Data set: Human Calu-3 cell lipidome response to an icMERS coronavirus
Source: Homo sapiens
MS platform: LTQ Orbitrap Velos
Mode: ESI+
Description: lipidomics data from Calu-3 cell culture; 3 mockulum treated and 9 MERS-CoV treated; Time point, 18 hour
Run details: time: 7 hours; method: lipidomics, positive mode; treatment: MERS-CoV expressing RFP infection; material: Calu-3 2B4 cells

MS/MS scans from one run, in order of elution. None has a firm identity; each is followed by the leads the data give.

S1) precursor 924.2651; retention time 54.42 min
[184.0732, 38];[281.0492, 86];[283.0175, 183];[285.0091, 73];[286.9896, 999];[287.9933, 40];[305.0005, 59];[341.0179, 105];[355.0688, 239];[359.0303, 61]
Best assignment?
Likely siloxane background ion.

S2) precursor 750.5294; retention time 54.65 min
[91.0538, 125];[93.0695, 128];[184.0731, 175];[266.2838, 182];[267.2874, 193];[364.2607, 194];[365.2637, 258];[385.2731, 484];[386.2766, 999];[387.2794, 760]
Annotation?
Low-mass fragments fit 93.0695 C7H9+, 91.0538 C7H7+. Formula: undetermined. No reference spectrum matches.

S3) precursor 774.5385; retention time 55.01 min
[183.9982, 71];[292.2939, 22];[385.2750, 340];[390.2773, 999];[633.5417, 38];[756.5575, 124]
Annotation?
Tentative composition C45H77NO7P+.
Annotated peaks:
  385.2750 C28H35N+•

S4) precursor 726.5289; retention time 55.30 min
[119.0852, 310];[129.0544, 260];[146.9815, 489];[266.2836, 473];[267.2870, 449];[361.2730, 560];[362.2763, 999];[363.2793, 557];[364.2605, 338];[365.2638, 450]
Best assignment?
Tentative composition C41H75NO7P+. What was isolated is the M+2 isotope of that ion.

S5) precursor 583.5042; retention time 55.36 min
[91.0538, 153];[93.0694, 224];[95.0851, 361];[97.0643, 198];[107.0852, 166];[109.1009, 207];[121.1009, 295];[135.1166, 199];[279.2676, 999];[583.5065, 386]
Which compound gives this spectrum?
Tentative composition C39H67O3+.
Annotated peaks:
  583.5065 precursor
  279.2676 C19H35O+
  135.1166 C10H15+
  121.1009 C9H13+
  109.1009 C8H13+
  107.0852 C8H11+
  97.0643 C6H9O+
  95.0851 C7H11+
  93.0694 C7H9+
  91.0538 C7H7+

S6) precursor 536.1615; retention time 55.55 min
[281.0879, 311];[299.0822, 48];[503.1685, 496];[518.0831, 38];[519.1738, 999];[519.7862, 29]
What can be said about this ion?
Likely siloxane background ion. A better scan would help confirm this.

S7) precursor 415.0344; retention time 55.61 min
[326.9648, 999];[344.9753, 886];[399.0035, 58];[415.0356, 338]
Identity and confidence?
Likely inorganic or metal-containing ion.

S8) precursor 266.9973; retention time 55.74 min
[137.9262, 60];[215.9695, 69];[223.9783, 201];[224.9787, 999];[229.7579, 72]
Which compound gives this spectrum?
Likely inorganic or metal-containing ion.

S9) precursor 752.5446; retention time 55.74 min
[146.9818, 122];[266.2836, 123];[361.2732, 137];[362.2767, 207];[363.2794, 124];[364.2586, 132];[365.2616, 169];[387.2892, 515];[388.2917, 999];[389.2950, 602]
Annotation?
Formula: undetermined. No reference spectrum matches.

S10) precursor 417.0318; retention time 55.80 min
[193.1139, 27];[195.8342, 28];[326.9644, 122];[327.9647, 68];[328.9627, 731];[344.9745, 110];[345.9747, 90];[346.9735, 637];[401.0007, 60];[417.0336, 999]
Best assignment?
Likely inorganic or metal-containing ion.

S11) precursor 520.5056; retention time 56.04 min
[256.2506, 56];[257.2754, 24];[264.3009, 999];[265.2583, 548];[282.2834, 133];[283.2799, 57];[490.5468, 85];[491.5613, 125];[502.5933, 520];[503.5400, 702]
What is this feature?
Ion formula C34H66NO2+; adduct and structure open. A better scan would help confirm this. Some main peaks are unassigned, so the spectrum may be mixed.

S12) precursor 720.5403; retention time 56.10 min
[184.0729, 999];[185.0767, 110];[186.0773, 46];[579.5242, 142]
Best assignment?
Tentative composition C39H77NO8P+. What was isolated is the M+2 isotope of that ion.

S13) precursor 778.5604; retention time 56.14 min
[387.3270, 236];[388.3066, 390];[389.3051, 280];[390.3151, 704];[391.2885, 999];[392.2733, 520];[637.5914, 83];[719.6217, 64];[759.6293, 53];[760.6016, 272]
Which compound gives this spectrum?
Tentative composition C45H79NO7P+. What was isolated is the M+2 isotope of that ion.

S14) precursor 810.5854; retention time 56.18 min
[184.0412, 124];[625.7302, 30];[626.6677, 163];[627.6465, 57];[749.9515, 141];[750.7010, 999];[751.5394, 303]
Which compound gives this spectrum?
Tentative composition C44H84NNaO8P+. What was isolated is the M+2 isotope of that ion.

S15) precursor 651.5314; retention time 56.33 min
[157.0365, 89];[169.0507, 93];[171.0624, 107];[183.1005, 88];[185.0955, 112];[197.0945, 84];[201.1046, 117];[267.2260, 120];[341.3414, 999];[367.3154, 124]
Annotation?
Ion C43H71O4+, likely [M+H-H2O]+ of C43H72O5; structure open. Likely class: Glycerolipids. A better scan would help confirm this.
Annotated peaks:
  341.3414 C22H45O2+
  185.0955 C13H13O+
  183.1005 C10H15O3+

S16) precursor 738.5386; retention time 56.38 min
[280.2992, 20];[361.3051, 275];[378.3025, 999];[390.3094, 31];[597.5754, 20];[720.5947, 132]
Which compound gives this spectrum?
Ion formula C42H77NO7P+; adduct and structure open. A better scan would help confirm this.

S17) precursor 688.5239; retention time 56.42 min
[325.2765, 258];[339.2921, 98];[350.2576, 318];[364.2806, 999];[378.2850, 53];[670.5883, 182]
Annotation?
Tentative composition C38H75NO7P+.

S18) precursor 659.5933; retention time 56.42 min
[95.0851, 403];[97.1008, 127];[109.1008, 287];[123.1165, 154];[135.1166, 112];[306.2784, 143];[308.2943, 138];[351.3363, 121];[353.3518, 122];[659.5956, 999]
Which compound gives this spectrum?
Ion C43H79O4+, likely [M+H-H2O]+ of C43H80O5; structure open.
Annotated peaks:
  659.5956 precursor
  135.1166 C10H15+
  123.1165 C9H15+
  109.1008 C8H13+
  97.1008 C7H13+
  95.0851 C7H11+

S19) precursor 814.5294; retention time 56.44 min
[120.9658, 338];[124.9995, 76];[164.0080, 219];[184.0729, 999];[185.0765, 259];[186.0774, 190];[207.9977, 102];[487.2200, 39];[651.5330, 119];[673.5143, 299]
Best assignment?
Tentative composition C45H78NNaO8P+. Likely class: Glycerophospholipids.
Annotated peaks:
  673.5143 C43H70NaO4+
  207.9977 C3H8NNaO6P+
  164.0080 C2H8NNaO4P+

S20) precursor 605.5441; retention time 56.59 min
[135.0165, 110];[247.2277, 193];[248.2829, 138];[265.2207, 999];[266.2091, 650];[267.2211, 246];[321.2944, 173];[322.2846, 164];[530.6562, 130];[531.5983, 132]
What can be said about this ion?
Ion formula C39H73O4+; adduct and structure open. A better scan would help confirm this.

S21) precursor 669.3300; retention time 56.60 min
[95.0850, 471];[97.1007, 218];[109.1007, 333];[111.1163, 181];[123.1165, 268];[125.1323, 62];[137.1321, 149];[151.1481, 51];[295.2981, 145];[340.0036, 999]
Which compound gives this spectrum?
Low-mass fragments fit 151.1481 C11H19+, 137.1321 C10H17+, 125.1323 C9H17+, 123.1165 C9H15+, 111.1163 C8H15+, 109.1007 C8H13+, 97.1007 C7H13+, 95.0850 C7H11+. Formula: undetermined. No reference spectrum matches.

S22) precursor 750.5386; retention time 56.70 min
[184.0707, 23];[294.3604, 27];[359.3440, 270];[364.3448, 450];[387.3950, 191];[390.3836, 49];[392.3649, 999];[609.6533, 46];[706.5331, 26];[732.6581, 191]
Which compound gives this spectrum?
Ion formula C43H77NO7P+; adduct and structure open. Likely class: Glycerophospholipids. A better scan would help confirm this.

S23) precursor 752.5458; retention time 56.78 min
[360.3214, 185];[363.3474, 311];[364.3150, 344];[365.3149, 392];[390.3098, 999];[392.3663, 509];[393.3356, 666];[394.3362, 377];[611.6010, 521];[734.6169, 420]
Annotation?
Tentative composition C43H77NO7P+. What was isolated is the M+2 isotope of that ion.

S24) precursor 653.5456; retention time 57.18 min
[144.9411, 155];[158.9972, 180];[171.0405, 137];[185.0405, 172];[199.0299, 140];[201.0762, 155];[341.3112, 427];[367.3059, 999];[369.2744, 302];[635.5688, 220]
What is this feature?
Ion formula C43H73O4+; adduct and structure open. A better scan would help confirm this. Some main peaks are unassigned, so the spectrum may be mixed.

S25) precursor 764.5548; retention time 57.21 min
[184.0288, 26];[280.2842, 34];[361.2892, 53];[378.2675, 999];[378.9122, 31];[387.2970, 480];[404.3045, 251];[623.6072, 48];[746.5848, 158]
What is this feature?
Tentatively the lipid PC 36:4 (C44H80NO8P, [M+H-H2O]+).
Annotated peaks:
  361.2892 C27H37+

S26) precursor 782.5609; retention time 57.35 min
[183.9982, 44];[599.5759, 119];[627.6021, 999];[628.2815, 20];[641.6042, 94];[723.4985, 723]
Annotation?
Tentative composition C42H82NNaO8P+. A better scan would help confirm this.
Annotated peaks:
  641.6042 C40H81O5+
  627.6021 C41H80NaO2+
  599.5759 C41H75O2+
  183.9982 CH8NNaO6P+

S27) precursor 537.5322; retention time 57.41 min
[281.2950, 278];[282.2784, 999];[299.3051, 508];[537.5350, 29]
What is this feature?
[M+H]+ of C34H68N2O2; probably N-[2-(hexadecanoylamino)ethyl]hexadecanamide, CCCCCCCCCCCCCCCC(=O)NCCNC(=O)CCCCCCCCCCCCCCC or a near isomer. Likely class: Fatty Acyls.
Annotated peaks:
  537.5350 precursor
  299.3051 C18H39N2O+
  282.2784 C18H36NO+
  281.2950 C18H37N2+
Ranked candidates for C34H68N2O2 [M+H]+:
  N-[2-(hexadecanoylamino)ethyl]hexadecanamide, CCCCCCCCCCCCCCCC(=O)NCCNC(=O)CCCCCCCCCCCCCCC, p=0.73
  2-hexyl-N-[2-(2-hexyldecanoylamino)ethyl]decanamide, CCCCCCCCC(CCCCCC)C(=O)NCCNC(=O)C(CCCCCC)CCCCCCCC, p=0.04
  something else, p=0.23

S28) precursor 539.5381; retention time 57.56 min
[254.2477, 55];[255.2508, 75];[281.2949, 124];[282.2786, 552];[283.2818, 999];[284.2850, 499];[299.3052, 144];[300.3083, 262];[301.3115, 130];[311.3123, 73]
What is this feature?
Tentative composition C34H69N2O2+. What was isolated is the M+2 isotope of that ion.

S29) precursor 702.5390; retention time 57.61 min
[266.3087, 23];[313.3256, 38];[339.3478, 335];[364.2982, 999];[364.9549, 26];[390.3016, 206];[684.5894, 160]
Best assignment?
Tentatively the lipid PE O-34:2 (C39H76NO7P, [M+H]+). A better scan would help confirm this.

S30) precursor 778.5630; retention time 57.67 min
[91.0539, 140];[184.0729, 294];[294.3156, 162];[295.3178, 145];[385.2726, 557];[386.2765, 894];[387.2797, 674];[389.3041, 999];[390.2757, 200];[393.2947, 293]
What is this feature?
Tentative composition C45H79NO7P+. What was isolated is the M+2 isotope of that ion.
